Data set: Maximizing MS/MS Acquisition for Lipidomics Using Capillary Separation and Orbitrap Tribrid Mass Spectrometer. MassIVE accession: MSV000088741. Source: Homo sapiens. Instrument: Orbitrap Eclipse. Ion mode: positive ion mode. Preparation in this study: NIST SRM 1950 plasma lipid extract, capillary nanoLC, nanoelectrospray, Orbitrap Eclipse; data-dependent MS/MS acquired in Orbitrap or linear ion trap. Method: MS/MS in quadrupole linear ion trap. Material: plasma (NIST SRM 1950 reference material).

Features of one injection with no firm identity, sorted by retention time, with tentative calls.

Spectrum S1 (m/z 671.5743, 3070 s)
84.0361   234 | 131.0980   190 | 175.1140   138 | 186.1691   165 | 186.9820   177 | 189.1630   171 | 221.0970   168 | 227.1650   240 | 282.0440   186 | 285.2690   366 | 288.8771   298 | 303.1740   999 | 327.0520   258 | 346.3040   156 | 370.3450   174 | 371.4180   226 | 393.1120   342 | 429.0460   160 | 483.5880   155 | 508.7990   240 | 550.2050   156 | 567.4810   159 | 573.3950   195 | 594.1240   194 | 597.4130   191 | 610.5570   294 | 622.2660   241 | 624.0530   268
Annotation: Best ion formula, uncertain: C45H76NaO2+. This ion alone may not settle the call.

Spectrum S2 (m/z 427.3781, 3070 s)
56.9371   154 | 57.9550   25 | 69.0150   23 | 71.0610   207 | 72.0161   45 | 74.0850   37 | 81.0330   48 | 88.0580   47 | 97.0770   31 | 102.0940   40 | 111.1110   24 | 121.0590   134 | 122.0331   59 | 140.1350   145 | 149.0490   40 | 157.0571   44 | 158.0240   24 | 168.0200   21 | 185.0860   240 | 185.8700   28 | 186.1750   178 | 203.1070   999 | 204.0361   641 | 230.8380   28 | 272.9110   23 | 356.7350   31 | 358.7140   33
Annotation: Best ion formula, uncertain: C26H51O4+. Some main peaks are unassigned, so the spectrum may be mixed.

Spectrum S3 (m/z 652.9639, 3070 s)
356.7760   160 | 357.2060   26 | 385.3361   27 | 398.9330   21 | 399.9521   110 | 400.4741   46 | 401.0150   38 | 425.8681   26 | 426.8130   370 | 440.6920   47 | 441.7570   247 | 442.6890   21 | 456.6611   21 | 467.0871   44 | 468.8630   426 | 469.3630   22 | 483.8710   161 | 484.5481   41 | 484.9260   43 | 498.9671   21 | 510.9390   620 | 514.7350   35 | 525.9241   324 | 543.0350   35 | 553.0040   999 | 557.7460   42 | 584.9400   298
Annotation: Reads as inorganic or metal-containing ion. (p = 0.65)

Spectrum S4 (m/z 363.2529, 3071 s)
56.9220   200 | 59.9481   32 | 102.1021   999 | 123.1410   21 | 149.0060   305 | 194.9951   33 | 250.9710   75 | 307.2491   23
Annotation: Best ion formula, uncertain: C22H35O4+. This scan alone may not settle the call. Some main peaks are unassigned, so the spectrum may be mixed.

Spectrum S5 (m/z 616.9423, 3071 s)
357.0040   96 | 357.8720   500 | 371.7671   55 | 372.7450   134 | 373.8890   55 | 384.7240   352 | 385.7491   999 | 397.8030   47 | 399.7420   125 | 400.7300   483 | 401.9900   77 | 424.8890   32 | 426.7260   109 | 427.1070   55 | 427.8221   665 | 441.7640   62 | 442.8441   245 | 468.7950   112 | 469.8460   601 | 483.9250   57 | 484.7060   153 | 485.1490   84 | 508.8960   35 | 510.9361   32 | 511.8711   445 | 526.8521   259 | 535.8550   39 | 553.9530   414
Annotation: Reads as inorganic or metal-containing ion. (p = 0.65)

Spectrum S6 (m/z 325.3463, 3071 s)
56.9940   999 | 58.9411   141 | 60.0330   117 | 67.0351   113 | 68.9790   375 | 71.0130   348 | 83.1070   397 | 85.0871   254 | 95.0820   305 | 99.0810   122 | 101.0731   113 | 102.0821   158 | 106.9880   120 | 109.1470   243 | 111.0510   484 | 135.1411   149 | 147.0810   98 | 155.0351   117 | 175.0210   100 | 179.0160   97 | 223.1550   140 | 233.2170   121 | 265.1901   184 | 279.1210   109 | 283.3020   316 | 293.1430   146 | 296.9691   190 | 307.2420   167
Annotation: No confident match or formula.

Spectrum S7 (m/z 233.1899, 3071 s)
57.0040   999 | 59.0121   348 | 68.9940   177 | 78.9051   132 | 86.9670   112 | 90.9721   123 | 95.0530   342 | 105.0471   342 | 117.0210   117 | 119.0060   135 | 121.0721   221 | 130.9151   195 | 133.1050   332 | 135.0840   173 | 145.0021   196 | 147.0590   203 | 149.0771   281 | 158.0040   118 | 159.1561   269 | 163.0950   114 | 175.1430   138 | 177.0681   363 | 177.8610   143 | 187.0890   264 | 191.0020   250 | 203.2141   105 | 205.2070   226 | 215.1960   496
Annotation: Best ion formula, uncertain: C16H25O+. Some main peaks are unassigned, so the spectrum may be mixed.

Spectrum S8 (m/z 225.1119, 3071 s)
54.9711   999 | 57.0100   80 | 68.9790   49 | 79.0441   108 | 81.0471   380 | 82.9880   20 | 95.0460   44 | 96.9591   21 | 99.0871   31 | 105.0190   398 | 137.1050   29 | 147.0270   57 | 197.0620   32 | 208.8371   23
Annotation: The ion is C12H17O4+. This scan alone may not settle the call.

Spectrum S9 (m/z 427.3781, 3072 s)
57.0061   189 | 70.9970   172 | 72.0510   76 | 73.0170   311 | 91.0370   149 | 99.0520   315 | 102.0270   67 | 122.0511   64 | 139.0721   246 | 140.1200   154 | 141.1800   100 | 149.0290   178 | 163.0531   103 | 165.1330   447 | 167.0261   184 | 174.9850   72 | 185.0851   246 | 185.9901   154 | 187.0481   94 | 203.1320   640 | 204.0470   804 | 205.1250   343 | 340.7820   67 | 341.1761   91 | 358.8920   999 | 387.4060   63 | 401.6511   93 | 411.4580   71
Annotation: Best ion formula, uncertain: C26H51O4+. Some main peaks are unassigned, so the spectrum may be mixed.

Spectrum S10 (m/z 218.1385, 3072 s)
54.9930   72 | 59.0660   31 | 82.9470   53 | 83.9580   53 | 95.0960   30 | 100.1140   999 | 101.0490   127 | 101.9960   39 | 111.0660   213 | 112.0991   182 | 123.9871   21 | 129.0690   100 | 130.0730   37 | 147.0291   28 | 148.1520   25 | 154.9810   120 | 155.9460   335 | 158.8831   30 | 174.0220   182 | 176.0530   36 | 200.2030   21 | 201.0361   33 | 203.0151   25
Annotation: Best ion formula, uncertain: C10H20NO4+. Some main peaks are unassigned, so the spectrum may be mixed.

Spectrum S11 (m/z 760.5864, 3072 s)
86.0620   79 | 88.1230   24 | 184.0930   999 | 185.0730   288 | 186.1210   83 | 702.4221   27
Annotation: The ion is C42H83NO8P+. This scan alone may not settle the call.

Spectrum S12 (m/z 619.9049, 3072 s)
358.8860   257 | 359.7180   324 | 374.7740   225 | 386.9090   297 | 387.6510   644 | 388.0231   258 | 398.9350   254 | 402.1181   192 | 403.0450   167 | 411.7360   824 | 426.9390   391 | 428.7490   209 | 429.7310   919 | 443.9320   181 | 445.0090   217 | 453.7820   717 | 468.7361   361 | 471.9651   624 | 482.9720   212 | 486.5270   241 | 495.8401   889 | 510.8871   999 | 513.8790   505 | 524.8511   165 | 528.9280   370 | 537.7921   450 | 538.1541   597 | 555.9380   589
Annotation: Reads as inorganic or metal-containing ion. (p = 0.65)

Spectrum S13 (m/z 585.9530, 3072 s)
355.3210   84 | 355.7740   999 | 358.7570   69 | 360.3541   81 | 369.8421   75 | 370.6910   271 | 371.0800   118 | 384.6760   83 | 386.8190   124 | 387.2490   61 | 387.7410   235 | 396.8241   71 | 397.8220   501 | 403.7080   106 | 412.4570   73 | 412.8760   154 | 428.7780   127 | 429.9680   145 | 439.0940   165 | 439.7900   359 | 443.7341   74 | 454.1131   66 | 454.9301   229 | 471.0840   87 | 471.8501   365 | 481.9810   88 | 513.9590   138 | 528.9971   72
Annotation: Reads as inorganic or metal-containing ion. (p = 0.65)

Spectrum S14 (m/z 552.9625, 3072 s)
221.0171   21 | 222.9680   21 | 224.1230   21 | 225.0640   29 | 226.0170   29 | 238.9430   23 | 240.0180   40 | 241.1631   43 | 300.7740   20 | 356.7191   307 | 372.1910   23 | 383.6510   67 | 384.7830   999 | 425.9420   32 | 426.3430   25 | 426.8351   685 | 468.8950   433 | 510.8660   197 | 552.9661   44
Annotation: Reads as inorganic or metal-containing ion. (p = 0.65)

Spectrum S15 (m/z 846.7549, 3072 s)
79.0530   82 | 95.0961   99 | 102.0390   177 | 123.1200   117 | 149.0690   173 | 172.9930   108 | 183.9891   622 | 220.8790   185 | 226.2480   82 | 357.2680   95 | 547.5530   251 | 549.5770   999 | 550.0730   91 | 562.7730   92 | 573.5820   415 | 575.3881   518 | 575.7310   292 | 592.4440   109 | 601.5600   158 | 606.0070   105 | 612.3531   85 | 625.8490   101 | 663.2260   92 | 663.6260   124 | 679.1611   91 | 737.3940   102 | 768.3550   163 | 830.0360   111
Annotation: Best ion formula, uncertain: C53H100NO6+.

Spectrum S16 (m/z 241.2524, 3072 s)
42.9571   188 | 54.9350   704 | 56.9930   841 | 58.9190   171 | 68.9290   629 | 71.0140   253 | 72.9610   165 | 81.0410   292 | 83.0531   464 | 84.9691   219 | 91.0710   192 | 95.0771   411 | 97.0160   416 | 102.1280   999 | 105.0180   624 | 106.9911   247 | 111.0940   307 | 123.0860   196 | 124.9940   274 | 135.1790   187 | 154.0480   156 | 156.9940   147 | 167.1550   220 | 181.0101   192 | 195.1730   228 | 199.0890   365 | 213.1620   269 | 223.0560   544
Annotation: Unassigned.

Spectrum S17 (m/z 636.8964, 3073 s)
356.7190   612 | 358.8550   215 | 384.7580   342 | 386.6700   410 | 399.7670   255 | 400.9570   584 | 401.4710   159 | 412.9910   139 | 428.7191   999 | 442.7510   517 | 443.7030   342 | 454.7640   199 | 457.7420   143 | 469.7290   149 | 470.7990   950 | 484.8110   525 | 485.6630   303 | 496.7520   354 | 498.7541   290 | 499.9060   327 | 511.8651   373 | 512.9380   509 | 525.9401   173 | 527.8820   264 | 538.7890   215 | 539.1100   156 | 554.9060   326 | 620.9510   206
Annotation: Reads as inorganic or metal-containing ion. (p = 0.65)

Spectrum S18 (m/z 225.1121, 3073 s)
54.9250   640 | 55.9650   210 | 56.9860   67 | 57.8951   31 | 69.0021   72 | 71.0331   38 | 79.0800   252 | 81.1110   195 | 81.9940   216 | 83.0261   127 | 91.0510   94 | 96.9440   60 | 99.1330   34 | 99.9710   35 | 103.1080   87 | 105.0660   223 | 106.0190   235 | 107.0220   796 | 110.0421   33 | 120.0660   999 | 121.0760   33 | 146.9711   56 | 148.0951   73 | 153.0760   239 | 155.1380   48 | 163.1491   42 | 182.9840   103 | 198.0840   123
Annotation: The ion is C12H17O4+. This scan alone may not settle the call. Some main peaks are unassigned, so the spectrum may be mixed.

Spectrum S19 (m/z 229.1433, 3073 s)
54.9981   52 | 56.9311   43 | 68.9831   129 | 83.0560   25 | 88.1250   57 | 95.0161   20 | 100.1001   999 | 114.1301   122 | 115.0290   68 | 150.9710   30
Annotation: Best ion formula, uncertain: C12H21O4+. This ion alone may not settle the call. Some main peaks are unassigned, so the spectrum may be mixed.
